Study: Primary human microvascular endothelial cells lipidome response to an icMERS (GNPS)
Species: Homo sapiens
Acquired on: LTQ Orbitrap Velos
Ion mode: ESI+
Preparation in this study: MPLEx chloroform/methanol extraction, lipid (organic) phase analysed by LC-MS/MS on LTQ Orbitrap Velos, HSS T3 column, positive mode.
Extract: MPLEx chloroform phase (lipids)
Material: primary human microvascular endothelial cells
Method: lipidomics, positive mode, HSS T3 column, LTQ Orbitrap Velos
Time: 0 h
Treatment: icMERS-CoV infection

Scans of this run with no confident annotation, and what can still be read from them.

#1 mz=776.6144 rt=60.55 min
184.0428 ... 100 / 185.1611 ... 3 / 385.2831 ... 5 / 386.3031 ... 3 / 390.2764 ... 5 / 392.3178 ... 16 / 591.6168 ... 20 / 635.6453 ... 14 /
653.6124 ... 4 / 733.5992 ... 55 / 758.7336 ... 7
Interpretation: A weak lead: PC 35:0, C43H86NO8P, [M+H]+. This scan alone may not settle the call. Confidence 0.69.
Annotated peaks: 390.2764 C20H41NO4P+

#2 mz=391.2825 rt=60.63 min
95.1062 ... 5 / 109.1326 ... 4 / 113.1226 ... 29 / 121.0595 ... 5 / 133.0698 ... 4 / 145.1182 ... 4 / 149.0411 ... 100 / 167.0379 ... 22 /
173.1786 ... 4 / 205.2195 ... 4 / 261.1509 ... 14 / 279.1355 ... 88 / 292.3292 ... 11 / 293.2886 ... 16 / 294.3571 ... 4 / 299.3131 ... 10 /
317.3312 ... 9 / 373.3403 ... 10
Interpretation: Composition C24H39O4+; not identified further. This scan alone may not settle the call.

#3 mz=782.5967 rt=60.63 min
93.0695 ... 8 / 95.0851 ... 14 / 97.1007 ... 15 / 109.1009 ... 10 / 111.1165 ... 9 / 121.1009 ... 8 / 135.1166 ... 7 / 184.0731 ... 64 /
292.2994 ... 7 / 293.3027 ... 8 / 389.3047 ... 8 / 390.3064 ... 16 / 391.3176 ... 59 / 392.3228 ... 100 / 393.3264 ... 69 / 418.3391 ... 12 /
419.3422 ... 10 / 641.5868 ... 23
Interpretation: Small ions: 135.1166 C10H15+, 121.1009 C9H13+, 111.1165 C8H15+, 109.1009 C8H13+, 97.1007 C7H13+, 95.0851 C7H11+, 93.0695 C7H9+.

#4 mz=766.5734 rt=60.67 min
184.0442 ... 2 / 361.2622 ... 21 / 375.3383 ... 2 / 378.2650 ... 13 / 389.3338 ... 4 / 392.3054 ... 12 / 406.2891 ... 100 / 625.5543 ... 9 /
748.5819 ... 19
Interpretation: Composition C44H81NO7P+; not identified further. This scan alone may not settle the call.

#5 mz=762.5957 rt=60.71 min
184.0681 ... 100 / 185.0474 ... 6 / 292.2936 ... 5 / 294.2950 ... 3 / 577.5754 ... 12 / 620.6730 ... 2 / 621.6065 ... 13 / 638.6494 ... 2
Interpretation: Ion formula probably C42H85NO8P+. This scan alone may not settle the call. Some main peaks are unassigned, so the spectrum may be mixed.

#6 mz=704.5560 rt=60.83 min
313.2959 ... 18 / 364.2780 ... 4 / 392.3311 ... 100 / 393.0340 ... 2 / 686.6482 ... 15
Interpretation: Composition C39H79NO7P+; not identified further. This scan alone may not settle the call.

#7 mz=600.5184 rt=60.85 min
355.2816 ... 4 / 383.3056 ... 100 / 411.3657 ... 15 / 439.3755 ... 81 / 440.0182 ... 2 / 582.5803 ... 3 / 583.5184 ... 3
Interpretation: Ion formula probably C35H70NO6+. This scan alone may not settle the call.

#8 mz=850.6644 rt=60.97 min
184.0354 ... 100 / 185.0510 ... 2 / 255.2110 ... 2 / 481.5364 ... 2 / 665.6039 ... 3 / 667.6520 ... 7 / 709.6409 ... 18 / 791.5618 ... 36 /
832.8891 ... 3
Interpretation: Ion formula probably C50H93NO7P+. This scan alone may not settle the call.

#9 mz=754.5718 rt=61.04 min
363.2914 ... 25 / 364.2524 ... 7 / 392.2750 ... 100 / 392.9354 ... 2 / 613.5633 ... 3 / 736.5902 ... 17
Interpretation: Composition C43H81NO7P+; not identified further. This scan alone may not settle the call.

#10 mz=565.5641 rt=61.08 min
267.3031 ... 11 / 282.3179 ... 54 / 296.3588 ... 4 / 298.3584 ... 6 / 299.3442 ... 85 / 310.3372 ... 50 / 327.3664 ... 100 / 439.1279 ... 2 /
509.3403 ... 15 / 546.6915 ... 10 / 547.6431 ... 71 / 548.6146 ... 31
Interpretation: Composition C36H73N2O2+; not identified further. This scan alone may not settle the call.

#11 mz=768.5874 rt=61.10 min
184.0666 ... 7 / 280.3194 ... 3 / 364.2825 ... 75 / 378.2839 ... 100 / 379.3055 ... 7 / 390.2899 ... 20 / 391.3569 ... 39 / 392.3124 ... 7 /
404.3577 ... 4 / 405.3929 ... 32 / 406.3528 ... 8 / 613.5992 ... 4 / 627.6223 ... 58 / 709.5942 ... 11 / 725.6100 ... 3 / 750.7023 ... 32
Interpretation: Ion formula probably C44H83NO7P+.

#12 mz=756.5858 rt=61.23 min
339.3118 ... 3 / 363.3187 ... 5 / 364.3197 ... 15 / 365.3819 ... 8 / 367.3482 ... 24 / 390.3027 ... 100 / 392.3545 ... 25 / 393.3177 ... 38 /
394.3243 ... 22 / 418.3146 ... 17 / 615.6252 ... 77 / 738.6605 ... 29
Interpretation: Ion formula probably C43H83NO7P+. This scan alone may not settle the call.

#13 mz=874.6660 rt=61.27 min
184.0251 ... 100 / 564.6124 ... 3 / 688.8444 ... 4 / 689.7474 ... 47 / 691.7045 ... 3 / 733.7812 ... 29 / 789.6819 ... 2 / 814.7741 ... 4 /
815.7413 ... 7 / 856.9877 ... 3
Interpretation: Ion formula probably C52H93NO7P+. This scan alone may not settle the call.

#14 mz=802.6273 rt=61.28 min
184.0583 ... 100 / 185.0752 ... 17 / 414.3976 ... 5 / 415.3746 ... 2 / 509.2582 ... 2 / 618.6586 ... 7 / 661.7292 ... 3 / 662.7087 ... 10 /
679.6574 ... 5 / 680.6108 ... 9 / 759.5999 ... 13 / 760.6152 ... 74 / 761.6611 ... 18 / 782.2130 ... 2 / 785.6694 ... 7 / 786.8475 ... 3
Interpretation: Composition C45H89NO8P+; not identified further. This scan alone may not settle the call.

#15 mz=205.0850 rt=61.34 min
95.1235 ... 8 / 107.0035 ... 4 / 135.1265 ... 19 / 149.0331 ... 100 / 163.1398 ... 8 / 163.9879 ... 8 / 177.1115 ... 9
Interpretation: Ion formula probably C12H13O3+. Some main peaks are unassigned, so the spectrum may be mixed.

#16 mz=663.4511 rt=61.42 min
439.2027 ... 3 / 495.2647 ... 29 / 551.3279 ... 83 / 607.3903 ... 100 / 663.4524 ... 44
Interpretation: Likely Tris(2,4-di-tert-butylphenyl)phosphate, CC(C)(C)c1ccc(OP(=O)(Oc2ccc(C(C)(C)C)cc2C(C)(C)C)Oc2ccc(C(C)(C)C)cc2C(C)(C)C)c(C(C)(C)C)c1 (C42H63O4P, [M+H]+). Likely class: Organic phosphoric acids and derivatives. Confidence 0.78.
Annotated peaks: 663.4524 C42H64O4P+ precursor; 607.3903 C38H56O4P+ loss of C4H8; 551.3279 C34H48O4P+; 495.2647 C30H40O4P+
Candidates for C42H63O4P [M+H]+, with the chance of each: Tris(2,4-di-tert-butylphenyl)phosphate, CC(C)(C)c1ccc(OP(=O)(Oc2ccc(C(C)(C)C)cc2C(C)(C)C)Oc2ccc(C(C)(C)C)cc2C(C)(C)C)c(C(C)(C)C)c1, p=78%; something else, p=22%

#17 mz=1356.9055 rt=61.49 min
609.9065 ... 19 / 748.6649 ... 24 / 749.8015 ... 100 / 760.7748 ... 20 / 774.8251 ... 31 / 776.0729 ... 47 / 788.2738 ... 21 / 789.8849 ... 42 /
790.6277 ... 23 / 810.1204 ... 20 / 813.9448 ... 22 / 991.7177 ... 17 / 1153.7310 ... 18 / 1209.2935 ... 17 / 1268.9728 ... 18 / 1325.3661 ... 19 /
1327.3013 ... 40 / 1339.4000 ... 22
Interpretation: Ion formula probably C68H130N3O23+. This ion alone may not settle the call. Some main peaks are unassigned, so the spectrum may be mixed.

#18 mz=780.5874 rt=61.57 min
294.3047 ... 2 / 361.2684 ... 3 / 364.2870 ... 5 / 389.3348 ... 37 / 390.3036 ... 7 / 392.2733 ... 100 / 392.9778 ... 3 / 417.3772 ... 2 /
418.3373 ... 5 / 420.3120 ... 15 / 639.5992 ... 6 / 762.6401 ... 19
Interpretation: Ion formula probably C45H83NO7P+. This scan alone may not settle the call.

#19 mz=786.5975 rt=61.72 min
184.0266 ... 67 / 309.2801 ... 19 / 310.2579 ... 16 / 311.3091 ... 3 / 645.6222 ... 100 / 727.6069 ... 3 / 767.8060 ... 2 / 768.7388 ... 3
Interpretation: Ion formula probably C44H85NO8P+.

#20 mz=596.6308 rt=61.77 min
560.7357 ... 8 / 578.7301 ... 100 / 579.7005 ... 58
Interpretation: Ion formula probably C39H82NO2+. This scan alone may not settle the call.

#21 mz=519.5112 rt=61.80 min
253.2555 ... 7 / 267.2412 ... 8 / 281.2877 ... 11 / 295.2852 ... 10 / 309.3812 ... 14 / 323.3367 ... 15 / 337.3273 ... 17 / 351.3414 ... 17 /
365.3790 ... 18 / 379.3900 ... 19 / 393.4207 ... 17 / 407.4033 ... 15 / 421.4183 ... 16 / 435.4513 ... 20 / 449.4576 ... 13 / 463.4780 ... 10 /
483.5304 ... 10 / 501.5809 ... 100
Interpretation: Ion formula probably C35H67O2+. This scan alone may not settle the call. Some main peaks are unassigned, so the spectrum may be mixed.

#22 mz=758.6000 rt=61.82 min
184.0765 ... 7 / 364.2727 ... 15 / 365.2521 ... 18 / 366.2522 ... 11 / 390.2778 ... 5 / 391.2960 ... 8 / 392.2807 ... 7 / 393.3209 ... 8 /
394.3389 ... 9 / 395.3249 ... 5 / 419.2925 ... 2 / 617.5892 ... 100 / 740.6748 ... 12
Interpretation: Ion formula probably C43H85NO7P+. This scan alone may not settle the call.

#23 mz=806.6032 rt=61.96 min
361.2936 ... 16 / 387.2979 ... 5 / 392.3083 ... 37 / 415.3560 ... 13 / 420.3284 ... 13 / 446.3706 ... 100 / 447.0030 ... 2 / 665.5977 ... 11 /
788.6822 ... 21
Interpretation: Ion formula probably C47H85NO7P+.

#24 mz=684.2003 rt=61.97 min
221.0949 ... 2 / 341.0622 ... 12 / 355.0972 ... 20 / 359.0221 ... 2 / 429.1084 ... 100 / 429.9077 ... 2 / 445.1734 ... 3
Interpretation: Reads as siloxane background ion. This scan alone may not settle the call. Confidence 0.93.

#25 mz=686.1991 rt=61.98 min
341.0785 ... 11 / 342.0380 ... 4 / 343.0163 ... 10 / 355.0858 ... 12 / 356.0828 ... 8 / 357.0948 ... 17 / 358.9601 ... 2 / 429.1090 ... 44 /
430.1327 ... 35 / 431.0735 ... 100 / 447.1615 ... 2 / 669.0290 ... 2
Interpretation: Reads as siloxane background ion. This scan alone may not settle the call. Confidence 0.93.
